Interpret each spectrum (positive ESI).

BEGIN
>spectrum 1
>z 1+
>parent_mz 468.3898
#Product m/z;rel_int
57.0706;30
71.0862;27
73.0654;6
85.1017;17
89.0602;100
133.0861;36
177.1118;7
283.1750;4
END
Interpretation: Tentatively Hexaethylene glycol monododecyl ether, CCCCCCCCCCCCOCCOCCOCCOCCOCCOCCO or a related isomer (C24H50O7, [M+NH4]+). Likely class: Organooxygen compounds. RT = 10.5 min.
Structure candidates for C24H50O7 [M+NH4]+, most likely first: Hexaethylene glycol monododecyl ether, CCCCCCCCCCCCOCCOCCOCCOCCOCCOCCO 57%; none of these 43%
Fragment ions: 283.1750 C12H27O7+; 85.1017 C6H13+; 73.0654 C4H9O+; 71.0862 C5H11+; 57.0706 C4H9+

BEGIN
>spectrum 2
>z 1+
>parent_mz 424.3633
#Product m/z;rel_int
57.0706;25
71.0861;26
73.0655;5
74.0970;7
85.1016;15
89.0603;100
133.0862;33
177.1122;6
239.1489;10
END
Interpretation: Tentatively Laureth-5, CCCCCCCCCCCCOCCOCCOCCOCCOCCO or a related isomer (C22H46O6, [M+NH4]+). Likely class: Organooxygen compounds. RT = 10.5 min.
Structure candidates for C22H46O6 [M+NH4]+, most likely first: Laureth-5, CCCCCCCCCCCCOCCOCCOCCOCCOCCO 68%; CCCCCC(C)CCCCCOCCOCCOCCOCCOCCO 7%; CCCCCCCCC(C)CCOCCOCCOCCOCCOCCO 6%; CCCCCCC(C)CCCCOCCOCCOCCOCCOCCO 3%; none of these 16%
Fragment ions: 239.1489 C10H23O6+; 85.1016 C6H13+; 73.0655 C4H9O+; 71.0861 C5H11+; 57.0706 C4H9+

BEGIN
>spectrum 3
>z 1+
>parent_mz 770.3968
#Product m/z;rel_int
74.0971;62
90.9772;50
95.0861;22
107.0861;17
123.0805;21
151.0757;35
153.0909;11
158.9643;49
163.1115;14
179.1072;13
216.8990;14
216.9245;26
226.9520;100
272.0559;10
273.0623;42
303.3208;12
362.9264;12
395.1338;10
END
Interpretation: Low-mass fragments fit 151.0757 C9H11O2+, 123.0805 C8H11O+, 107.0861 C8H11+, 95.0861 C7H11+, 74.0971 C4H12N+. RT = 10.5 min

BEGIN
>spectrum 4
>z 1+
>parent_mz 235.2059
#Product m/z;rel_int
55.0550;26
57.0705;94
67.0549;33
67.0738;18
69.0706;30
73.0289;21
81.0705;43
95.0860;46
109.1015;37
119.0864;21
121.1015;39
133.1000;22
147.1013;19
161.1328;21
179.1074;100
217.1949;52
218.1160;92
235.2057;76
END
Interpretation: Ion formula C16H27O+; adduct and structure open. RT = 10.3 min.
Fragment ions: 235.2057 C16H27O+ (precursor); 217.1949 C16H25+ (H2O lost); 161.1328 C12H17+ (C4H10O lost); 121.1015 C9H13+; 119.0864 C9H11+; 109.1015 C8H13+; 95.0860 C7H11+; 81.0705 C6H9+; 69.0706 C5H9+; 67.0549 C5H7+; 57.0705 C4H9+; 55.0550 C4H7+

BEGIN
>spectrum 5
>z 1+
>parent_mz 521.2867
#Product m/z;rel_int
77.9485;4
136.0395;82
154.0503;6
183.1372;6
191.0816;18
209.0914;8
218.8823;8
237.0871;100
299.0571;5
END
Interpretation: Tentatively CCCCCCC1C(=O)OC(C)C(NC(=O)c2cccc(N)c2O)C(=O)OC(C)C1OC(=O)CC(C)C or a related isomer (C27H40N2O8, [M+H]+). Likely class: Carboxylic acids and derivatives. RT = 10.7 min.
Structure candidates for C27H40N2O8 [M+H]+, most likely first: CCCCCCC1C(=O)OC(C)C(NC(=O)c2cccc(N)c2O)C(=O)OC(C)C1OC(=O)CC(C)C 17%; Deformylated antimycin A1a, CCCCCCC1C(=O)OC(C)C(NC(=O)c2cccc(N)c2O)C(=O)OC(C)C1OC(=O)C(C)CC 5%; none of these 78%
Fragment ions: 237.0871 C11H13N2O4+; 191.0816 C10H11N2O2+; 154.0503 C7H8NO3+; 136.0395 C7H6NO2+

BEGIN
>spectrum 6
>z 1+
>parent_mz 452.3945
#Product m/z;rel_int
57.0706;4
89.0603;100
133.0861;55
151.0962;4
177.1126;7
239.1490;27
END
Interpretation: [M+NH4]+ of C24H50O6; probably CCCCCCCCCCCCCCOCCOCCOCCOCCOCCO or a near isomer. Likely class: Organooxygen compounds. RT = 10.9 min.
Structure candidates for C24H50O6 [M+NH4]+, most likely first: CCCCCCCCCCCCCCOCCOCCOCCOCCOCCO 75%; none of these 25%
Fragment ions: 239.1490 C10H23O6+; 151.0962 C6H15O4+; 57.0706 C4H9+

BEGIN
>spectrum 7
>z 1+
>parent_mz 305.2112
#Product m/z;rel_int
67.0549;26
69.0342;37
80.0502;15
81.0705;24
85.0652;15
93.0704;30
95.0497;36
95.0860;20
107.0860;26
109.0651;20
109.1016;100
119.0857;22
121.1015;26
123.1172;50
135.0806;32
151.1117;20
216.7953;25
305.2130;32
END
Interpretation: Ion C19H29O3+, likely [M+H]+ of C19H28O3; structure open. RT = 10.3 min.
Fragment ions: 305.2130 C19H29O3+ (precursor); 151.1117 C10H15O+; 135.0806 C9H11O+; 123.1172 C9H15+; 121.1015 C9H13+; 119.0857 C9H11+; 109.1016 C8H13+; 109.0651 C7H9O+; 107.0860 C8H11+; 95.0860 C7H11+; 95.0497 C6H7O+; 93.0704 C7H9+; 85.0652 C5H9O+; 81.0705 C6H9+; 69.0342 C4H5O+; 67.0549 C5H7+

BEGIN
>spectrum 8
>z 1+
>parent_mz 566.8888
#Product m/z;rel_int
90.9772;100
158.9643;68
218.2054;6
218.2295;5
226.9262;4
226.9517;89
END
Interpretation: Reads as inorganic or metal-containing ion. RT = 10.7 min

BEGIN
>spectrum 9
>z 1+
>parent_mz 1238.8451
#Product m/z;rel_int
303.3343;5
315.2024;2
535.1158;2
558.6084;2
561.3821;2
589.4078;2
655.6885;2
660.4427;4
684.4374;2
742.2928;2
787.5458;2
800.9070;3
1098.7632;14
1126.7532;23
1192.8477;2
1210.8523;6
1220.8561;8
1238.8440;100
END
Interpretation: Tentatively CC=CCC(C)C(O)C1C(=O)NC(CC)C(=O)N(C)CC(=O)N(C)C(CCC(C)C)C(=O)NC(C(C)C)C(=O)N(C)C(CC(C)C)C(=O)NC(C)C(=O)NC(C)C(=O)N(C)C(CC(C)C)C(=O)N(C)C(CC(C)C)C(=O)N(C)C(C(C)C)C(=O)N1C or a related isomer (C63H113N11O12, [M+Na]+). RT = 11.1 min.
Structure candidates for C63H113N11O12 [M+Na]+, most likely first: Alisporivir, CC=CCC(C)C(O)C1C(=O)NC(CC)C(=O)N(C)C(C)C(=O)N(CC)C(C(C)C)C(=O)NC(C(C)C)C(=O)N(C)C(CC(C)C)C(=O)NC(C)C(=O)NC(C)C(=O)N(C)C(CC(C)C)C(=O)N(C)C(CC(C)C)C(=O)N(C)C(C(C)C)C(=O)N1C 22%; CC=CCC(C)C(O)C1C(=O)NC(CC)C(=O)N(C)C(C)C(=O)N(C)C(CC(C)C)C(=O)NC(C(C)C)C(=O)N(C)C(CC(C)C)C(=O)NC(C)C(=O)NC(C)C(=O)N(C)C(CC(C)C)C(=O)N(C)C(CC(C)C)C(=O)N(C)C(C(C)C)C(=O)N1C 14%; CC=CCC(C)C(O)C1C(=O)NC(CC)C(=O)N(C)CC(=O)N(C)C(CC(C)C)C(=O)NC(C(C)C)C(=O)N(C)C(CC(C)C)C(=O)NC(C)C(=O)N(C)C(C)C(=O)N(C)C(CC(C)C)C(=O)N(C)C(CC(C)C)C(=O)N(C)C(C(C)C)C(=O)N1C 8%; CC=CCC(C)C(O)C1C(=O)NC(CC)C(=O)N(C)CC(=O)N(C)C(CCC(C)C)C(=O)NC(C(C)C)C(=O)N(C)C(CC(C)C)C(=O)NC(C)C(=O)NC(C)C(=O)N(C)C(CC(C)C)C(=O)N(C)C(CC(C)C)C(=O)N(C)C(C(C)C)C(=O)N1C 5%; CC=CCC(C)C(O)C1C(=O)NC(CC)C(=O)N(C)CC(=O)N(C)C(CC(C)C)C(=O)NC(C(C)C)C(=O)N(C)C(CC(C)C)C(=O)NC(C)C(=O)NC(C)C(=O)N(C)C(CC(C)C)C(=O)N(C)C(CC(C)C)C(=O)N(C)C(C(C)CC)C(=O)N1C 5%; none of these 46%
Fragment ions: 1238.8440 C63H113N11NaO12+ (precursor); 1210.8523 C62H113N11NaO11+ (CO lost)

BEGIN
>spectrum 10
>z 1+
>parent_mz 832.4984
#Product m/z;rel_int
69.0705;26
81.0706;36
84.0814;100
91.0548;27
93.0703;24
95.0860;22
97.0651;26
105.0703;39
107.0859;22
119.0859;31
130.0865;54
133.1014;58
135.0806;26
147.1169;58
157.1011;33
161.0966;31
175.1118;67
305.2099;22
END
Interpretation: Low-mass fragments fit 157.1011 C12H13+, 147.1169 C11H15+, 135.0806 C9H11O+, 133.1014 C10H13+, 130.0865 C6H12NO2+, 119.0859 C9H11+, 107.0859 C8H11+, 105.0703 C8H9+, 97.0651 C6H9O+, 95.0860 C7H11+, 93.0703 C7H9+, 91.0548 C7H7+, 84.0814 C5H10N+, 69.0705 C5H9+. Often a marker: 91.0548 (benzyl or tropylium), 84.0814 (lysine or pipecolate immonium); isomers are possible. RT = 10.3 min

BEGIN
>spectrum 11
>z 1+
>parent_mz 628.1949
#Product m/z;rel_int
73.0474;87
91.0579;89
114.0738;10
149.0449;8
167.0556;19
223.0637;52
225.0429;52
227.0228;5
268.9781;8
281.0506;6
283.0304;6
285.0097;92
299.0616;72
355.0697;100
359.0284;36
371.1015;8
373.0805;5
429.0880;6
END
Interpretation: Reads as siloxane background ion. RT = 11.1 min

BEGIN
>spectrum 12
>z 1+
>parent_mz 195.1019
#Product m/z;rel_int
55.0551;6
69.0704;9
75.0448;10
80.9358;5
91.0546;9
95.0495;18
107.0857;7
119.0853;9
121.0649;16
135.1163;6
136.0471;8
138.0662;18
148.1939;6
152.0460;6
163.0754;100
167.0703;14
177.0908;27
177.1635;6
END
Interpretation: Ion C11H15O3+, likely [M+H]+ of C11H14O3; structure open. RT = 10.1 min.
Fragment ions: 177.0908 C11H13O2+ (H2O lost); 167.0703 C9H11O3+ (C2H4 lost); 163.0754 C10H11O2+ (CH4O lost); 121.0649 C8H9O+ (C3H6O2 lost); 119.0853 C9H11+ (C2H4O3 lost); 107.0857 C8H11+ (C3H4O3 lost); 95.0495 C6H7O+; 91.0546 C7H7+; 75.0448 C3H7O2+; 69.0704 C5H9+; 55.0551 C4H7+

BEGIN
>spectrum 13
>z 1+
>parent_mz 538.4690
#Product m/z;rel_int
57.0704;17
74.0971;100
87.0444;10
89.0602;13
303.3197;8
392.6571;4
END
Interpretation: Best ion formula, uncertain: C29H64NO7+. RT = 11.1 min.
Fragment ions: 87.0444 C4H7O2+; 57.0704 C4H9+

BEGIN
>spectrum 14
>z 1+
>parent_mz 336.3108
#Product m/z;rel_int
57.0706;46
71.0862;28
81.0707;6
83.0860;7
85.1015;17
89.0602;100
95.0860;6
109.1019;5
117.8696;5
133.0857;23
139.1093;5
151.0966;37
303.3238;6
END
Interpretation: [M+NH4]+ of C18H38O4; probably Triethylene Glycol Monododecyl Ether, CCCCCCCCCCCCOCCOCCOCCO or a near isomer. Likely class: Organooxygen compounds. RT = 10.5 min.
Structure candidates for C18H38O4 [M+NH4]+, most likely first: Triethylene Glycol Monododecyl Ether, CCCCCCCCCCCCOCCOCCOCCO 78%; 2-[2-[2-(10-methylundecoxy)ethoxy]ethoxy]ethanol, CC(C)CCCCCCCCCOCCOCCOCCO 3%; none of these 19%
Fragment ions: 151.0966 C6H15O4+; 109.1019 C8H13+; 95.0860 C7H11+; 85.1015 C6H13+; 83.0860 C6H11+; 81.0707 C6H9+; 71.0862 C5H11+; 57.0706 C4H9+

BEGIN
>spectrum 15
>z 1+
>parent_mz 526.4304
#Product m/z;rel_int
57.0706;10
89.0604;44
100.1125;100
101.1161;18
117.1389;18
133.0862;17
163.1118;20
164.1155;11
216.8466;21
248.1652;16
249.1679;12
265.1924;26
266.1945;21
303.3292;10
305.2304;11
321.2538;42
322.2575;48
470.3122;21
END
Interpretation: Best ion formula, uncertain: C27H60NO8+. A better scan would help confirm this. RT = 10.6 min

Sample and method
Mass spectrometer: Q Exactive HF
Preparation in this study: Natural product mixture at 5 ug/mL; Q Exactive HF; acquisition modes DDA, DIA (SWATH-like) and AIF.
Dose: 5 ug/mL
Method: data-dependent acquisition (DDA), Q Exactive HF
Run type: standard
Material: mixture of natural product standards
Dataset: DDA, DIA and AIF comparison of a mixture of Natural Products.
